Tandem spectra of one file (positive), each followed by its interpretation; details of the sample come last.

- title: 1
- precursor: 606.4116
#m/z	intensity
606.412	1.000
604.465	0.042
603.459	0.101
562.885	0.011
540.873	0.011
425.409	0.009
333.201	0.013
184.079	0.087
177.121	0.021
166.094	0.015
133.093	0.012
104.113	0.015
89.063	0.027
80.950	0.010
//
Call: Best ion formula, uncertain: C29H62NNaO8P+. Another ion of the same compound would help confirm this. RT = 503 s

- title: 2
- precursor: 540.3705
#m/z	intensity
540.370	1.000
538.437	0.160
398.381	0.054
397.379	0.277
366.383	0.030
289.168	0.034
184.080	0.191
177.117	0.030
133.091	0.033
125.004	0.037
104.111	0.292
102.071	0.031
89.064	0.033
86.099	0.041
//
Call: Best ion formula, uncertain: C26H55NO8P+. RT = 506 s

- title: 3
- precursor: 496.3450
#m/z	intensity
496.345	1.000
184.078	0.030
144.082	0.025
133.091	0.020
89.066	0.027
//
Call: Best ion formula, uncertain: C26H51NNaO4S+. (p = 0.55). RT = 510 s

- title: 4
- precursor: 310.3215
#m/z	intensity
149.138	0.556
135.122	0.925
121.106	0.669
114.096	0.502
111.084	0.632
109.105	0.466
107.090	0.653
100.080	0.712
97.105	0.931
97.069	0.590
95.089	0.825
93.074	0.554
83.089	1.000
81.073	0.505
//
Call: Formula: undetermined. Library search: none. RT = 519 s

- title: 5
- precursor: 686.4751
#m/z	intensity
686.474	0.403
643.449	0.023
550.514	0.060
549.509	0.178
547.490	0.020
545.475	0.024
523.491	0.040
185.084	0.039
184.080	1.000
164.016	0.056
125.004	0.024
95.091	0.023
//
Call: Composition C35H70NNaO8P+; not identified further. A better scan would help confirm this. RT = 537 s

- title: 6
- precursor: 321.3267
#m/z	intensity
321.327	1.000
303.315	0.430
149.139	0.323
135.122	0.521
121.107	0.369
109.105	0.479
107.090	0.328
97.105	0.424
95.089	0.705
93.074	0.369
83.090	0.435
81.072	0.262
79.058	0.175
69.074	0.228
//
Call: Precursor loses H2O to 303.315. Formula: undetermined. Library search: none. RT = 552 s

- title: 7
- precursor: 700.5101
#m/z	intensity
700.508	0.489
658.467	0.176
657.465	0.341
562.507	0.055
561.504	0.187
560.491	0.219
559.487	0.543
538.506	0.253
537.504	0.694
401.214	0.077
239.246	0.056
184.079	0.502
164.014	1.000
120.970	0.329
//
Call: Precursor loses C3H6 to 658.467, C2H8NO4P to 559.487. Formula: undetermined. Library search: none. RT = 582 s

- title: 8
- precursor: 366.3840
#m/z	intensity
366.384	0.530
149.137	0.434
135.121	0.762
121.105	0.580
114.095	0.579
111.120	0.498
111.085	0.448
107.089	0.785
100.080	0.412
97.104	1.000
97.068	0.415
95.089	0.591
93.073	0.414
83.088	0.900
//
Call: Formula: undetermined. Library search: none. RT = 589 s

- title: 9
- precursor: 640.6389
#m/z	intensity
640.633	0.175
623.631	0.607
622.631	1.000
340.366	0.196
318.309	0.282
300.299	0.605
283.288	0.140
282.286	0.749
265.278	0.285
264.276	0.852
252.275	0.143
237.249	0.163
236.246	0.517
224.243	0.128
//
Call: Precursor loses H2O to 622.631. Formula: undetermined. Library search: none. RT = 623 s

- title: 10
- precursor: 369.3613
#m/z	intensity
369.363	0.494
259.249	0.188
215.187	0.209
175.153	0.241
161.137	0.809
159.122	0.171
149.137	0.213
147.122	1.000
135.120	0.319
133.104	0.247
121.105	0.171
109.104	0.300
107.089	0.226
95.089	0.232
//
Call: Formula: undetermined. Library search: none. RT = 627 s

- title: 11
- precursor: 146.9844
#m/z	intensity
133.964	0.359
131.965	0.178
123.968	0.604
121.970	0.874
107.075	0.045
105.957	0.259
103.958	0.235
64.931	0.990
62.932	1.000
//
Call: Likely inorganic or metal-containing ion. (p = 0.80). RT = 632 s

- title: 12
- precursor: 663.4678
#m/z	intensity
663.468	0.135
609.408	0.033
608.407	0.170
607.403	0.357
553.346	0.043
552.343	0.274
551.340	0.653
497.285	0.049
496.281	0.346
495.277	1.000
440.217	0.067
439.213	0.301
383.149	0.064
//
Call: Precursor loses C4H8 to 607.403. Tentative formulas, best first: C42H63O6+, score 0.12. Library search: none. RT = 661 s

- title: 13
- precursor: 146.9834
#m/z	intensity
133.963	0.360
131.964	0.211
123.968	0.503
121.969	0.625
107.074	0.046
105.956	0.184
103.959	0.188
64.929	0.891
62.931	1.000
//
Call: Likely inorganic or metal-containing ion. (p = 0.80). RT = 697 s

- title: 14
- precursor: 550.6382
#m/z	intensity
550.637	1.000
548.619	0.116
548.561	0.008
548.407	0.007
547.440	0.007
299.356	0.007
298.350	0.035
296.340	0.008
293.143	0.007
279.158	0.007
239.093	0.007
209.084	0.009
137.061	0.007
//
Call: Likely inorganic or metal-containing ion. A better scan would help confirm this. (p = 0.67). RT = 701 s

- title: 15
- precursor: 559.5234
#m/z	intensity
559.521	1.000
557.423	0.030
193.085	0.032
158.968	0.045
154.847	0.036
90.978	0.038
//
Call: Composition C34H68N2NaO2+; not identified further. Another ion of the same compound would help confirm this. RT = 719 s

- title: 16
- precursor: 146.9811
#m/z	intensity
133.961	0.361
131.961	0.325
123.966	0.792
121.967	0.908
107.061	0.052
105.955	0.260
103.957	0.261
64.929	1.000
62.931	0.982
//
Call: Likely inorganic or metal-containing ion. (p = 0.80). RT = 729 s

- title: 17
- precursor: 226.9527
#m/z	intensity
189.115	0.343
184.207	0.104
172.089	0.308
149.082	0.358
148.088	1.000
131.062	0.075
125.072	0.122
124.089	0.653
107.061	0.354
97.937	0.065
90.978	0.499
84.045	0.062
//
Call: Likely inorganic or metal-containing ion. A better scan would help confirm this. (p = 0.78). RT = 730 s

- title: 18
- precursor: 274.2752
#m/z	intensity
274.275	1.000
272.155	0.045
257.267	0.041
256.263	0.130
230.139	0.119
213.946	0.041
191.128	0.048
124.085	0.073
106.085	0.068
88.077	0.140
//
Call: Composition C16H36NO2+; not identified further. A better scan would help confirm this. RT = 731 s

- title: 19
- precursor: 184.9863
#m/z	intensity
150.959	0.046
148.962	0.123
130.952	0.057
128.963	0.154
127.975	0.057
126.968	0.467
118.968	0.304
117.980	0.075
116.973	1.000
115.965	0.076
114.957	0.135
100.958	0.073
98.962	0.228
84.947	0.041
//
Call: Likely inorganic or metal-containing ion. (p = 0.80). RT = 732 s

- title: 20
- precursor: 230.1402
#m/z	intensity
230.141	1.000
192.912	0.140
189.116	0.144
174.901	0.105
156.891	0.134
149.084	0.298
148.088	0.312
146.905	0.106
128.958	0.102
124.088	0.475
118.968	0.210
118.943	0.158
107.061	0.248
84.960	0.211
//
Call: Fragments: 149.084 C7H9N4+, 148.088 C8H10N3+, 124.088 C6H10N3+, 107.061 C6H7N2+. Best ion formula, uncertain: C12H16N5+. RT = 736 s

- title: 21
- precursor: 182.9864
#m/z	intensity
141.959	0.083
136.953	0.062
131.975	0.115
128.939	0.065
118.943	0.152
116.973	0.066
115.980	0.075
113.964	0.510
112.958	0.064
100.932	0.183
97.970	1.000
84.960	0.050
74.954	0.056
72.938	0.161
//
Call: Likely inorganic or metal-containing ion. (p = 0.80). RT = 747 s

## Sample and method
Species: Homo sapiens
Instrument: maXis
Sample metadata: material: saliva; time: time point 4; extract: methanol
Study: SEED - Saliva Metabolomics
